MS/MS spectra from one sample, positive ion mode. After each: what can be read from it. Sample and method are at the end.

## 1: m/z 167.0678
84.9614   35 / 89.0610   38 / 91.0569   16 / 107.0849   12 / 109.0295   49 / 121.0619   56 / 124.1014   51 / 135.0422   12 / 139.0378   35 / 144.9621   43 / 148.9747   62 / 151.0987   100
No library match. Formula: undetermined. Neutral losses: CH4O to 135.0422, CH2O2 to 121.0619. Fragments with one fitting formula: 89.0610 C4H9O2+. It comes off at 2.2 min.

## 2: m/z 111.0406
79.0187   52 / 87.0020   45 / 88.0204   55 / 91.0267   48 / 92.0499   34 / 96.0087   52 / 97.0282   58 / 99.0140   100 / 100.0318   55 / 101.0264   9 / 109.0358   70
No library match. Formula: undetermined. It comes off at 3.5 min.

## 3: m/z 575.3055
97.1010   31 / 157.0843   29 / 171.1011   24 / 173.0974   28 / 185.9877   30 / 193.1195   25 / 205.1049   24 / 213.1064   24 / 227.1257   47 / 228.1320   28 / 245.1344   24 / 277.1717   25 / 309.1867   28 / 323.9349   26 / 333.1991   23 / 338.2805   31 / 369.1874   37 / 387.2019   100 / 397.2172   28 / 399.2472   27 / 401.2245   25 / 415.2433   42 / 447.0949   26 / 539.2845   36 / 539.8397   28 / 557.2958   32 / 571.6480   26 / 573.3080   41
Tentative composition C28H47O12+. The call may need more than this one scan. It comes off at 5.0 min.

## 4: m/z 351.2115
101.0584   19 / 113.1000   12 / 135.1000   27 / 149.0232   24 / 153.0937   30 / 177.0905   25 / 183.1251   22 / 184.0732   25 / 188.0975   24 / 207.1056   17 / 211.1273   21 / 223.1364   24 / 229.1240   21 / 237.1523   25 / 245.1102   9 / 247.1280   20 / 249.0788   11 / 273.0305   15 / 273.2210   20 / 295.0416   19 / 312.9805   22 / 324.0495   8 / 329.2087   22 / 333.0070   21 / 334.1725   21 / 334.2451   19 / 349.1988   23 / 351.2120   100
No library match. Formula: undetermined. Fragments with one fitting formula: 135.1000 C6H15O3+. It comes off at 3.9 min.

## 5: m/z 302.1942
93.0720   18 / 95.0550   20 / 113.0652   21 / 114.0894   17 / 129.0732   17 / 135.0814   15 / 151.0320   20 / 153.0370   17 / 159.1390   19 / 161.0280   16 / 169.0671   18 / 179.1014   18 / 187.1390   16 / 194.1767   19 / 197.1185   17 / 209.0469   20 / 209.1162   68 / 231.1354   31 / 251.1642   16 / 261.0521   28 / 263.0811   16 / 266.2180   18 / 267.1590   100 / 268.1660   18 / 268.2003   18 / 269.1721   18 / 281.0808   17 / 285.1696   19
Tentative composition C15H28NO5+. This scan alone may not settle the call. Much of the strong signal is not assigned to this ion. It comes off at 3.2 min.

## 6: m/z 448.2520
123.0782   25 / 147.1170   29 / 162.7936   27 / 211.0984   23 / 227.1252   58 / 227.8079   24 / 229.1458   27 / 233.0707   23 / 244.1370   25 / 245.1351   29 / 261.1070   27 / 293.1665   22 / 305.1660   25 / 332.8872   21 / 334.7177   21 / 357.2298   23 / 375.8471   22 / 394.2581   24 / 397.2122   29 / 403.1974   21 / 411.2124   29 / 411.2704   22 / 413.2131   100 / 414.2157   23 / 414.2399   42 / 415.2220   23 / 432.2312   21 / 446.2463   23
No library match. Formula: undetermined. Neutral losses: H2O + NH3 to 413.2131. Fragments with one fitting formula: 147.1170 C11H15+. It comes off at 4.2 min.

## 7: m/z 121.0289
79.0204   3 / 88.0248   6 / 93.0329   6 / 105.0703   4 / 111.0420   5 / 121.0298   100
Tentative composition C7H5O2+. This ion alone may not settle the call. It comes off at 3.1 min.

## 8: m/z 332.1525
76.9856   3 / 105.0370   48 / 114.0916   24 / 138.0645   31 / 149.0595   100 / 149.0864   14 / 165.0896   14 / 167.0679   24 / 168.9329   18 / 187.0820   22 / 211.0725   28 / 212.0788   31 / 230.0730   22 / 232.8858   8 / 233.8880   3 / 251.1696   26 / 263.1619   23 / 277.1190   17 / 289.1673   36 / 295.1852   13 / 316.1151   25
Tentative composition C18H22NO5+. This scan alone may not settle the call. Much of the strong signal is not assigned to this ion. It comes off at 4.3 min.

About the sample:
Species: Homo sapiens
MS platform: maXis
Method: C18 positive ESI, maXis Q-TOF
Clinical group: healthy
Time: week 5.5
Treatment: common beauty products applied
Material: skin swab, Foot
Study: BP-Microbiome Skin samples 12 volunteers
